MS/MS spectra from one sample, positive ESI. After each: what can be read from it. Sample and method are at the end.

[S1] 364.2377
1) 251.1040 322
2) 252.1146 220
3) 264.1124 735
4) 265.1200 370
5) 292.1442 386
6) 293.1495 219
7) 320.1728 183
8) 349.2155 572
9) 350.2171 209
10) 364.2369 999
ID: C23H30N3O+; most likely C23H29N3O as [M+H]+. No structure assigned. Confidence 0.76. Retention time: 3.9 min.
Assigned peaks: 364.2369 C23H30N3O+ (precursor); 320.1728 C20H22N3O+ (C3H8 lost); 292.1442 C18H18N3O+ (C5H12 lost); 264.1124 C16H14N3O+ (C7H16 lost); 252.1146 C15H14N3O+ (C8H16 lost)
Ranked candidates for C23H29N3O [M+H]+: CCC1CCCCCCC2=NC(=Cc3[nH]c(-c4ccc[nH]4)cc3OC)C1=C2 20%; COC1=CC2=NC1=Cc1ccc([nH]1)CCCCCCCCCc1ccc2[nH]1 9%; COc1cc2[nH]c1C=C1C=CC(=N1)CCCCCCCC(C)c1ccc-2[nH]1 5%; other 66%

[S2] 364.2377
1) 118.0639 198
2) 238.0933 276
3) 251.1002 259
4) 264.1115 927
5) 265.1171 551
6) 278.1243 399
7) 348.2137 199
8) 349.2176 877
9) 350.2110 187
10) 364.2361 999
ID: C23H30N3O+; most likely C23H29N3O as [M+H]+. No structure assigned. Retention time: 3.9 min.

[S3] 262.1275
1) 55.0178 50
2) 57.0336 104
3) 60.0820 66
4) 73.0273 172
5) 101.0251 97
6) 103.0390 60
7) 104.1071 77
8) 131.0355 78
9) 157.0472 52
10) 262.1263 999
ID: Ion formula probably C11H20NO6+. This scan alone may not settle the call. Confidence 0.86. Retention time: 4.0 min.
Assigned peaks: 262.1263 C11H20NO6+ (precursor); 104.1071 C5H14NO+ (C6H6O5 lost); 103.0390 C4H7O3+ (C7H13NO3 lost); 73.0273 C3H5O2+ (C8H15NO4 lost); 60.0820 C3H10N+; 57.0336 C3H5O+; 55.0178 C3H3O+

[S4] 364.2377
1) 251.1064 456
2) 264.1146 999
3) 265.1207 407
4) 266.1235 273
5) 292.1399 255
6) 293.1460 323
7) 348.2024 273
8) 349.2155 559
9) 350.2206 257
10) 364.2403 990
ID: C23H30N3O+; most likely C23H29N3O as [M+H]+. No structure assigned. Confidence 0.71. Retention time: 3.9 min.
Assigned peaks: 364.2403 C23H30N3O+ (precursor); 348.2024 C22H26N3O+ (CH4 lost); 264.1146 C16H14N3O+ (C7H16 lost)

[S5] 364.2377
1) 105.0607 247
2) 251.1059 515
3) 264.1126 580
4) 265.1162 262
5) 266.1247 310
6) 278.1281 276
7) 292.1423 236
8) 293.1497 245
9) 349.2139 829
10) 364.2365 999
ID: Ion formula probably C23H30N3O+. Confidence 0.84. Retention time: 4.0 min.
Assigned peaks: 364.2365 C23H30N3O+ (precursor); 292.1423 C18H18N3O+ (C5H12 lost); 278.1281 C17H16N3O+ (C6H14 lost); 264.1126 C16H14N3O+ (C7H16 lost)
Ranked candidates for C23H29N3O [M+H]+: COC1=CC2=NC1=Cc1ccc([nH]1)CCCCCCCCCc1ccc2[nH]1 19%; COc1cc2[nH]c1C=C1C=CC(=N1)CCCCCCCC(C)c1ccc-2[nH]1 3%; other 78%

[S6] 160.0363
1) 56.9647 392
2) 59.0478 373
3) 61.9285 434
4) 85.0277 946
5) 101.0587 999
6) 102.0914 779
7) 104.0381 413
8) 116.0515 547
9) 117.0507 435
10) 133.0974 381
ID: Ion formula probably C7H7NNaO2+. This scan alone may not settle the call. Much of the strong signal is not assigned to this ion. Retention time: 4.0 min.

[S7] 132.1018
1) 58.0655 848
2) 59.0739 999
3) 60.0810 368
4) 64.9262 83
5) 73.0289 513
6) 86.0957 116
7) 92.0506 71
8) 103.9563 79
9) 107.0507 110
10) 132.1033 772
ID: Neutral losses: CH2O2 to 86.0957, C3H9N to 73.0289. Formula candidates: C6H14NO2+ 0.78. The first would be C6H13NO2 as [M+H]+. Under C6H14NO2+: fragment formulas: 86.0957 C5H12N+, 73.0289 C3H5O2+, 60.0810 C3H10N+, 58.0655 C3H8N+. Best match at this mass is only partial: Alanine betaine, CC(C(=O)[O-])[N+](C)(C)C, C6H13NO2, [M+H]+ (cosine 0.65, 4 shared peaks). Retention time: 4.1 min.

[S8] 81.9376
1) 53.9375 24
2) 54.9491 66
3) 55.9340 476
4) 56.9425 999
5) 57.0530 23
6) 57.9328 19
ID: Likely inorganic or metal-containing ion. Confidence 0.80. Retention time: 4.1 min.

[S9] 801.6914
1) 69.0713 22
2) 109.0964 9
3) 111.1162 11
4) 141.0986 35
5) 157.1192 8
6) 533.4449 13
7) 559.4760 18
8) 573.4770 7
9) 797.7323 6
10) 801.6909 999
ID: Ion formula probably C51H93O6+. Retention time: 3.9 min.

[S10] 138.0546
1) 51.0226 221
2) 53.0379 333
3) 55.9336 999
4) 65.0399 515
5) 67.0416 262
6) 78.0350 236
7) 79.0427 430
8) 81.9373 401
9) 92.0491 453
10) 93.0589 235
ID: The ion is C7H8NO2+. Confidence 1.00. Retention time: 4.1 min.
Assigned peaks: 92.0491 C6H6N+ (CH2O2 lost); 78.0350 C5H4N+ (C2H4O2 lost); 65.0399 C5H5+ (C2H3NO2 lost); 53.0379 C4H5+ (C3H3NO2 lost); 51.0226 C4H3+ (C3H5NO2 lost)

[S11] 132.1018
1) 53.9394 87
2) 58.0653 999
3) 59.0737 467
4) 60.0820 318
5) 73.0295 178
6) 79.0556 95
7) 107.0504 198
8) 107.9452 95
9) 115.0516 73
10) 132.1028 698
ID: [M+H]+ of C6H13NO2; a weak lead is Beta-alanine betaine, C[N+](C)(C)CCC(=O)[O-] or something close to it. Confidence 0.52. Retention time: 4.1 min.
Assigned peaks: 132.1028 C6H14NO2+ (precursor); 79.0556 C6H7+ (2 H2O + NH3 lost); 73.0295 C3H5O2+ (C3H9N lost); 60.0820 C3H10N+ (C3H4O2 lost); 58.0653 C3H8N+ (C3H6O2 lost)
Ranked candidates for C6H13NO2 [M+H]+: Beta-alanine betaine, C[N+](C)(C)CCC(=O)[O-] 44%; other 56%

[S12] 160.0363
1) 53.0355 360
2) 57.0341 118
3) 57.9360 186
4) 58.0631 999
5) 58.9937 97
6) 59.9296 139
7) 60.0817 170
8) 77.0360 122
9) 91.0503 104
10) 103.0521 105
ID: Ion formula probably C7H7NNaO2+. This scan alone may not settle the call. Much of the strong signal is not assigned to this ion. Retention time: 4.0 min.

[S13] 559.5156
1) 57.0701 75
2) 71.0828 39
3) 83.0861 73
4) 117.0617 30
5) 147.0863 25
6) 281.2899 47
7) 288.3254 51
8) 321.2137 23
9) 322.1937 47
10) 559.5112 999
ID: The ion is C34H68N2NaO2+. Another ion of the same compound would help confirm this. Retention time: 3.9 min.

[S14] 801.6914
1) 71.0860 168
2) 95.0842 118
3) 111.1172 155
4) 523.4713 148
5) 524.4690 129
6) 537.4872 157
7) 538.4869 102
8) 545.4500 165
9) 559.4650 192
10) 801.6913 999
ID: Fragments with one fitting formula: 111.1172 C8H15+, 71.0860 C5H11+. No formula scored well. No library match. Retention time: 3.9 min.

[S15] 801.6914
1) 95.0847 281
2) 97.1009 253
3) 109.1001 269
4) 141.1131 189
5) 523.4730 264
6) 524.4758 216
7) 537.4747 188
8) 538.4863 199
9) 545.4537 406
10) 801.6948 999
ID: Fragments with one fitting formula: 97.1009 C7H13+. No formula scored well. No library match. Retention time: 4.0 min.

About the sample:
Organism: Antarctic bacteria
Instrument: Agilent QTOF
Study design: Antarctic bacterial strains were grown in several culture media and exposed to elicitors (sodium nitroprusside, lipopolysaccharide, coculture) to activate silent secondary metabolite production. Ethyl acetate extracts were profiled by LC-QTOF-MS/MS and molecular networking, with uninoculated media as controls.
Treatment: untreated control
Medium: SCA
Data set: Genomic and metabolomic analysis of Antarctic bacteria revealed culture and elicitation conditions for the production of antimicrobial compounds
